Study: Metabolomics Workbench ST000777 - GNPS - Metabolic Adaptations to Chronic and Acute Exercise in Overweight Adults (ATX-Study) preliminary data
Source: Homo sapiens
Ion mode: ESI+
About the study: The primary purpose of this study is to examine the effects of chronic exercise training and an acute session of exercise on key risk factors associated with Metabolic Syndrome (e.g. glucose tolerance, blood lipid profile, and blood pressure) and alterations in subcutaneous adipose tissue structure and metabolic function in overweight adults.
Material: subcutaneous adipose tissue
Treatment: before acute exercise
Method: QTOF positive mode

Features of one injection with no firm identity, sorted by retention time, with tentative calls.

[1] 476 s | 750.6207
750.622  100 C45H84NO7+ (precursor) / 748.236  1 / 733.600  5 C45H81O7+ loss of NH3 / 575.502  34 C37H67O4+ / 549.488  3 C35H65O4+ / 505.387  4 C31H53O5+ / 479.372  9 C29H51O5+ / 477.357  47 C29H49O5+ / 453.358  28 C27H49O5+ / 451.341  9 C27H47O5+ / 263.236  1 / 141.092  1 / 88.115  2
What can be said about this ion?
Best ion formula, uncertain: C45H84NO7+.

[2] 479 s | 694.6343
694.630  15 C43H84NO5+ (precursor) / 634.477  5 / 579.531  100 C37H71O4+ / 322.215  2 / 100.113  4 C6H14N+
Identity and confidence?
Best ion formula, uncertain: C43H84NO5+.

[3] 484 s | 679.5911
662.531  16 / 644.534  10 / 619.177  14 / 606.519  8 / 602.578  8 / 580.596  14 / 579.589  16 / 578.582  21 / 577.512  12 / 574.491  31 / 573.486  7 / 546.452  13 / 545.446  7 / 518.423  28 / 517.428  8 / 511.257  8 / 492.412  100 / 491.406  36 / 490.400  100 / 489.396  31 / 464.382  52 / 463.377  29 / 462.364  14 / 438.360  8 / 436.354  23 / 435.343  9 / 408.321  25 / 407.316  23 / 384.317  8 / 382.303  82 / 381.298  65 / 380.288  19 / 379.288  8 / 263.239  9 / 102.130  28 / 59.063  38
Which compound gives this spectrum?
Best ion formula, uncertain: C41H79N2O5+. This ion alone may not settle the call.

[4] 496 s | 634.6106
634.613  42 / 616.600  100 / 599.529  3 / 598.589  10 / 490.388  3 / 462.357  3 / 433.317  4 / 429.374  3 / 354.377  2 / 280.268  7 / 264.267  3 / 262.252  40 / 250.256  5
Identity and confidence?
Losses from the precursor: H2O to 616.600. Ranked ion formulas (unconfirmed): C41H80NO3+ (48% of fragment height). Top candidate: [M+H]+ of C41H79NO3. Assuming C41H80NO3+: assigned ions: 616.600 C41H78NO2+, 598.589 C41H76NO+, 262.252 C18H32N+.

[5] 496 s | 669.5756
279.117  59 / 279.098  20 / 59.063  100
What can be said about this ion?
Best ion formula, uncertain: C39H77N2O6+. This ion alone may not settle the call.

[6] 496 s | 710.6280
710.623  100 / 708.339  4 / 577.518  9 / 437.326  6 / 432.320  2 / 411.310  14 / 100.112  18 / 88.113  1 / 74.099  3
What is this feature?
Ranked ion formulas (unconfirmed): C43H84NO6+ (62% of fragment height). Assuming C43H84NO6+: peaks explained: 577.518 C37H69O4+, 411.310 C24H43O5+.

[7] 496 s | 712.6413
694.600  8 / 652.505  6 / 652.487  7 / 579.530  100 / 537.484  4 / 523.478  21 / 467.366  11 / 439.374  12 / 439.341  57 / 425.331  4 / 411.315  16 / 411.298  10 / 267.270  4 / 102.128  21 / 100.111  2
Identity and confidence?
Best ion formula, uncertain: C43H86NO6+. A better scan would help confirm this.

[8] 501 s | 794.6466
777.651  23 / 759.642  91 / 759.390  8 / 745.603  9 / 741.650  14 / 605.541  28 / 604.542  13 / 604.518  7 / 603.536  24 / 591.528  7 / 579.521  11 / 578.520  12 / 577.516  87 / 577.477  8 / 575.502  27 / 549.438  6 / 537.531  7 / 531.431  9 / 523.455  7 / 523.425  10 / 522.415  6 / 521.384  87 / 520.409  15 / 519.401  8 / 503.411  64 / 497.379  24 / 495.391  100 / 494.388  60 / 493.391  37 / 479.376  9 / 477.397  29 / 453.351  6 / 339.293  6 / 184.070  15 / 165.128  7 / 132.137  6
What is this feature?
Fragments with one fitting formula: 165.128 C11H17O+, 132.137 C7H18NO+.

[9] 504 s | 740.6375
740.637  100 C44H86NO7+ (precursor) / 680.528  1 / 607.546  3 C42H71O2+ / 607.535  1 / 606.542  3 C38H72NO4+ / 599.490  1 / 579.543  4 / 579.524  2 / 565.522  2 / 565.511  2 / 551.504  32 C35H67O4+ / 495.397  5 / 467.372  61 C28H51O5+ / 453.359  2 / 441.348  3 / 439.340  10 C26H47O5+ / 439.322  2 / 438.314  1 / 267.274  1 / 155.104  1
What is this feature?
Best ion formula, uncertain: C44H86NO7+.

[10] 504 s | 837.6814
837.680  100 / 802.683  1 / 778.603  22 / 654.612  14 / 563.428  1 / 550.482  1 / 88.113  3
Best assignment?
The ion is C47H95N2NaO6P+. A better scan would help confirm this.

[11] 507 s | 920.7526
920.753  100 C55H102NO9+ (precursor) / 903.724  4 C55H99O9+ loss of NH3 / 885.715  7 C55H97O8+ loss of H2O + NH3 / 869.721  13 / 867.708  2 C55H95O7+ loss of 2 H2O + NH3 / 851.710  3 / 771.627  1 / 755.612  2 / 745.595  10 C46H81O7+ / 673.575  1 / 647.487  5 C39H67O7+ / 629.475  5 / 621.468  3 / 615.498  2 C39H67O5+ / 613.481  17 / 605.476  2 C37H65O6+ / 603.458  4 C37H63O6+ / 591.497  1 / 589.481  8 C37H65O5+ / 587.465  3 C37H63O5+ / 585.492  1 / 577.517  4 C37H69O4+ / 575.502  23 C37H67O4+ / 529.387  1 / 515.409  1 / 505.389  1 C31H53O5+ / 493.388  1 / 491.369  3 C37H47+ / 489.358  3 C30H49O5+ / 467.373  2 C28H51O5+ / 465.355  1 / 313.275  1 / 293.210  1 / 291.196  1 / 277.217  1 C18H29O2+ / 88.114  1
What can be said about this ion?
Best ion formula, uncertain: C55H102NO9+.

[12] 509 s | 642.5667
642.571  100 C38H76NO6+ (precursor) / 625.552  6 / 607.554  96 / 606.558  7 / 606.536  5 / 537.485  11 C34H65O4+ / 523.470  14 C33H63O4+ / 509.457  12 C32H61O4+ / 495.458  2 / 495.432  4 / 481.425  8 C30H57O4+ / 467.425  2 / 467.404  7 / 453.403  3 / 453.387  3 / 439.379  9 C27H51O4+ / 425.362  23 C26H49O4+ / 411.345  2 / 397.331  19 C24H45O4+ / 383.316  20 C23H43O4+ / 369.334  5 / 369.298  25 C22H41O4+ / 343.311  5 / 342.312  9 / 341.300  8 / 340.289  10 / 339.287  4 / 313.278  4 / 211.206  3 / 183.173  2 / 95.088  2
Which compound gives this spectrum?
Best ion formula, uncertain: C38H76NO6+.

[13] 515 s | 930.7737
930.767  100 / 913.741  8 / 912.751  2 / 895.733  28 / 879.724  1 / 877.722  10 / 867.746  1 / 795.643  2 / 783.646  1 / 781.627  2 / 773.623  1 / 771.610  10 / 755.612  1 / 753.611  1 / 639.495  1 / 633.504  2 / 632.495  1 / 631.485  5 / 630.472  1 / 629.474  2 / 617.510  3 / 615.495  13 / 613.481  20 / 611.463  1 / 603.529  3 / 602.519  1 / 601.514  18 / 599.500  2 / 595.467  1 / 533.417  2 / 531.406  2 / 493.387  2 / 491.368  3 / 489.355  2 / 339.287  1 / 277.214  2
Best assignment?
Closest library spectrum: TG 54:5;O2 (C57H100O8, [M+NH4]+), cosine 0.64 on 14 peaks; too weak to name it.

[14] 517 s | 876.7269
876.725  100 C53H98NO8+ (precursor) / 859.700  20 C53H95O8+ loss of NH3 / 858.713  3 / 841.688  17 C53H93O7+ loss of H2O + NH3 / 825.694  11 / 823.680  4 C53H91O6+ loss of 2 H2O + NH3 / 631.492  43 C39H67O6+ / 613.481  8 / 605.475  43 C37H65O6+ / 603.460  83 C37H63O6+ / 597.489  2 / 587.461  3 / 577.445  37 C35H61O6+ / 561.452  3 C35H61O5+ / 559.435  2 / 549.486  68 C35H65O4+ / 547.473  11 C35H63O4+ / 293.211  25 C18H29O3+ / 275.200  2
What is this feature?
Best ion formula, uncertain: C53H98NO8+.

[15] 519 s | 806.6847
806.685  100 C49H92NO7+ (precursor) / 789.658  90 C49H89O7+ loss of NH3 / 771.643  3 / 603.535  4 C39H71O4+ / 589.481  34 C37H65O5+ / 577.516  6 C37H69O4+ / 575.504  3 / 561.450  16 C35H61O5+ / 551.503  2 / 549.488  3 / 535.435  3 / 533.418  41 C33H57O5+ / 521.467  2 / 521.441  2 / 519.437  3 / 509.415  3 / 507.403  16 C31H55O5+ / 505.391  3 / 495.439  30 C31H59O4+ / 493.423  3 / 277.216  12 C18H29O2+ / 179.143  3
Which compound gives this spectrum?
Best ion formula, uncertain: C49H92NO7+.

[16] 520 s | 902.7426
902.740  96 C55H100NO8+ (precursor) / 885.714  29 C55H97O8+ loss of NH3 / 884.730  3 / 867.705  22 C55H95O7+ loss of H2O + NH3 / 851.710  10 / 849.688  5 / 631.491  33 C39H67O6+ / 629.475  100 C39H65O6+ / 613.480  5 C39H65O5+ / 611.465  5 / 605.476  62 C37H65O6+ / 603.460  40 C37H63O6+ / 589.483  3 / 587.466  3 / 575.502  73 C37H67O4+ / 573.485  10 C37H65O4+ / 293.212  24 C18H29O3+
What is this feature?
Best ion formula, uncertain: C55H100NO8+.
